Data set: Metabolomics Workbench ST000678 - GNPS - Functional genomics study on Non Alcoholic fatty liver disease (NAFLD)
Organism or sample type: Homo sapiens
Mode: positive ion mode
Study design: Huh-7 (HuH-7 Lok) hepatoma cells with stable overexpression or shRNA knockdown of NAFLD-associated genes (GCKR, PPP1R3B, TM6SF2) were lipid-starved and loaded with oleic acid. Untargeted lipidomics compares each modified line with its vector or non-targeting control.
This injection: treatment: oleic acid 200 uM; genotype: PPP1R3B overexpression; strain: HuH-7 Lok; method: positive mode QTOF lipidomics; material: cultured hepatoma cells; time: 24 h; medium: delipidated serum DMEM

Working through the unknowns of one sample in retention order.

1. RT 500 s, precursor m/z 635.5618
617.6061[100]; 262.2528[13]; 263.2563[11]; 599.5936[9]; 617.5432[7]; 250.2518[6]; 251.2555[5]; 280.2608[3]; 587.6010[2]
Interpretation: Tentative composition C40H75O5+. Another ion of the same compound would help confirm this. Some main peaks are unassigned, so the spectrum may be mixed.

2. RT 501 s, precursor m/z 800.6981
638.6467[100] "C41H84NO3+ (loss of C6H10O5)"; 800.6965[63] "C47H94NO8+ (precursor)"; 620.6359[63] "C41H82NO2+ (loss of C6H12O6)"; 184.0737[6]; 602.6294[3]; 284.2895[2]; 782.6875[2]; 782.6545[2]
Interpretation: A weak lead: HexCer 41:0;O2, C47H93NO8, [M+H]+.

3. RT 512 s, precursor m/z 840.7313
678.6768[100] "C44H88NO3+ (loss of C6H10O5)"; 699.6260[70]; 660.6668[66] "C44H86NO2+ (loss of C6H12O6)"; 822.7229[5] "C50H96NO7+ (loss of H2O)"; 425.3999[3]; 655.5716[3]; 782.5713[3]; 312.3226[3]; 781.6070[2]
Interpretation: Tentative composition C50H98NO8+. This scan alone may not settle the call.

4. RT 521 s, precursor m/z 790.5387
790.5460[100] "C45H77NO8P+ (precursor)"; 605.5507[81] "C39H73O4+ (loss of C6H4NO4P)"; 649.5226[20] "C43H69O4+ (loss of C2H8NO4P)"; 184.0732[16] "C5H15NO4P+"; 732.5546[4]; 185.0767[3]; 649.6331[3]; 747.4698[3]; 311.2973[3]; 773.6557[2]; 773.7028[2]; 747.5106[2]
Interpretation: Tentative composition C45H77NO8P+.

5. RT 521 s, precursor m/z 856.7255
715.6609[100] "C47H87O4+ (loss of C3H11NO5)"; 838.7167[16] "C50H96NO8+ (loss of H2O)"; 676.6680[7]; 658.6501[6] "C44H84NO2+ (loss of C6H14O7)"; 821.6684[5]; 184.0726[4]; 573.4838[2]; 694.6947[2]; 761.5020[2]
Interpretation: Likely the lipid HexCer 44:1;O3 (C50H97NO9, [M+H]+).

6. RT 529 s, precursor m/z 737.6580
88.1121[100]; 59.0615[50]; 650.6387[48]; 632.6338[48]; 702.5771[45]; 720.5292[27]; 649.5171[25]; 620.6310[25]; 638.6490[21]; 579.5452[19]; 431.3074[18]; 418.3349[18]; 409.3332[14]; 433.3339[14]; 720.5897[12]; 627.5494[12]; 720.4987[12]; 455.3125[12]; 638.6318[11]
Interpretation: Tentative composition C48H85N2O3+. Another ion of the same compound would help confirm this.

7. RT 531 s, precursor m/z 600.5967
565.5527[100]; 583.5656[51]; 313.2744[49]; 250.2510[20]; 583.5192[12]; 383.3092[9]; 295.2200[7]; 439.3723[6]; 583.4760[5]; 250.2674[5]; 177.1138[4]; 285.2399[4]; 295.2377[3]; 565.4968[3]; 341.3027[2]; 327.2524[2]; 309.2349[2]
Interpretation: Formula candidates: C37H78NO4+ 0.43. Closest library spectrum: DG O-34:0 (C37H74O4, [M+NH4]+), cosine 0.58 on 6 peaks; too weak to name it.

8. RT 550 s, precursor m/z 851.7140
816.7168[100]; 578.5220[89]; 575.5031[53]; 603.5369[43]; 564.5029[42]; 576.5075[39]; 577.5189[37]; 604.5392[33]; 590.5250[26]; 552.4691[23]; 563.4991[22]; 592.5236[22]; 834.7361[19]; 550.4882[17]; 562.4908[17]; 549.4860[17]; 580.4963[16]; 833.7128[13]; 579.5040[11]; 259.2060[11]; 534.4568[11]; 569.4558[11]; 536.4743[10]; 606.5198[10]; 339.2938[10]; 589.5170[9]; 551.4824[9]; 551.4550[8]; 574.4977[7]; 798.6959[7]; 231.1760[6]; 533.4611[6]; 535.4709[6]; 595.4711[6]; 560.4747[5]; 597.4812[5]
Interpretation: Tentative composition C55H95O6+.

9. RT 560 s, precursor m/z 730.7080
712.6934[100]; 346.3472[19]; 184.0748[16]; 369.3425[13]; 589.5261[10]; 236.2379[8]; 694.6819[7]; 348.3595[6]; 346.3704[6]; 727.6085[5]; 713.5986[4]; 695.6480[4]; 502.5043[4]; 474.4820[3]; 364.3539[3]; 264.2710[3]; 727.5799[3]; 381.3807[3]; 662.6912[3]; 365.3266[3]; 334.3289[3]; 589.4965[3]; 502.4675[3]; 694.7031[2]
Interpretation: Losses from the precursor: H2O to 712.6934. Formula candidates: C48H92NO3+ 0.74. If C48H92NO3+: fragment formulas: 712.6934 C48H90NO2+, 346.3472 C24H44N+, 236.2379 C16H30N+.

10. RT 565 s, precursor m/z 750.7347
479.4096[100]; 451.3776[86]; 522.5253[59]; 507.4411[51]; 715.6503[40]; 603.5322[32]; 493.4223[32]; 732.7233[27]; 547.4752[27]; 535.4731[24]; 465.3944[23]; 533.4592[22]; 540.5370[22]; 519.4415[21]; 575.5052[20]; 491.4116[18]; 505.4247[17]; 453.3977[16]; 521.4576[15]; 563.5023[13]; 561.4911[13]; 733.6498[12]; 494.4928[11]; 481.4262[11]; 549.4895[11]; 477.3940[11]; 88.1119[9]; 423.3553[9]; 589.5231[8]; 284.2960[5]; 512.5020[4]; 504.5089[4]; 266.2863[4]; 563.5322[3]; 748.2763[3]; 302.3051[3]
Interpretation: Losses from the precursor: H2O to 732.7233. Small ions: 88.1119 C5H14N+. Formula candidates: C48H96NO4+ 0.09.

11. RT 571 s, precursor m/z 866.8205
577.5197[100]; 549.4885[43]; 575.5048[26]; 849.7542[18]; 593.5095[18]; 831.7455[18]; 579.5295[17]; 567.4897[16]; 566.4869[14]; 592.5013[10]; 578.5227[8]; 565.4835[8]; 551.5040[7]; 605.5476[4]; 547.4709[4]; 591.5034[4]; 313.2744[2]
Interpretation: Tentative composition C54H108NO6+. Some main peaks are unassigned, so the spectrum may be mixed.

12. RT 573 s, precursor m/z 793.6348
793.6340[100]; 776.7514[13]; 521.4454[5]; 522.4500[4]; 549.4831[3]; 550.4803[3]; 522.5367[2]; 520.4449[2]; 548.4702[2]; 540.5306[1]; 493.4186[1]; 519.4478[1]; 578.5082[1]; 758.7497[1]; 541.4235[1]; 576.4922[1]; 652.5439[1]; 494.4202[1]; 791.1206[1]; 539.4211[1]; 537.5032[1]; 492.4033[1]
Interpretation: Composition C49H86NaO6+; not identified further. Another ion of the same compound would help confirm this.

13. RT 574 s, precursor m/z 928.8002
928.7961[100] "C58H106NO7+ (precursor)"; 605.5148[14] "C38H69O5+"; 629.5110[13] "C40H69O5+"; 893.7559[9] "C58H101O6+ (loss of H2O + NH3)"; 911.7697[8] "C58H103O7+ (loss of NH3)"; 603.5353[6] "C39H71O4+"; 627.5333[5] "C41H71O4+"; 591.5037[4]; 601.5165[3] "C39H69O4+"; 641.5468[2]; 589.5204[2] "C38H69O4+"; 615.5386[2]; 577.5011[2] "C33H69O7+"; 619.5270[2] "C39H71O5+"; 617.5340[2] "C36H73O7+"; 631.5446[1]; 613.5307[1]; 655.5129[1]; 587.5090[1]; 657.5574[1]; 643.5355[1]; 339.2869[1]; 817.5026[1]; 655.5532[1]; 604.5426[1]; 617.5072[1]; 910.8236[1]; 273.2229[1]; 289.2555[1]; 611.4861[1] "C36H67O7+"; 847.5621[1]; 863.5844[1]; 575.5024[1]; 563.5124[1]; 631.5162[1]
Interpretation: Tentative composition C58H106NO7+. Another ion of the same compound would help confirm this.

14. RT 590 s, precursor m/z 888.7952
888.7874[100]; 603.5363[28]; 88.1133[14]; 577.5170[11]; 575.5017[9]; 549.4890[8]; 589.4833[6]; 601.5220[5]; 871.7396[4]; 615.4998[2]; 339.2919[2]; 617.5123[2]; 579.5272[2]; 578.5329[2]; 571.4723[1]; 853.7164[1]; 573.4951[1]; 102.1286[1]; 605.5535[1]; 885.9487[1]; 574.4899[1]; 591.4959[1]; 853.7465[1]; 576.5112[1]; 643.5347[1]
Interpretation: Tentative composition C56H104NO6+.

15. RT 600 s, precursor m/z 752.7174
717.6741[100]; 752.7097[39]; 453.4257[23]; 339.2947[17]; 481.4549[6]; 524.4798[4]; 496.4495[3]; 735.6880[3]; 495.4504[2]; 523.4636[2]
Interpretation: Formula candidates: C47H94NO5+ 0.18.

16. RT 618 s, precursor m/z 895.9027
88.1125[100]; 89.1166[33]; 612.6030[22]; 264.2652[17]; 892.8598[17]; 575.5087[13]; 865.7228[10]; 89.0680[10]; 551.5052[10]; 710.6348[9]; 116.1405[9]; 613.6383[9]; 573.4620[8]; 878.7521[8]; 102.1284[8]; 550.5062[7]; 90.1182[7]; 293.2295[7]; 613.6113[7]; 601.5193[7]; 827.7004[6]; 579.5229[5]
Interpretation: Small ions: 102.1284 C6H16N+, 88.1125 C5H14N+.
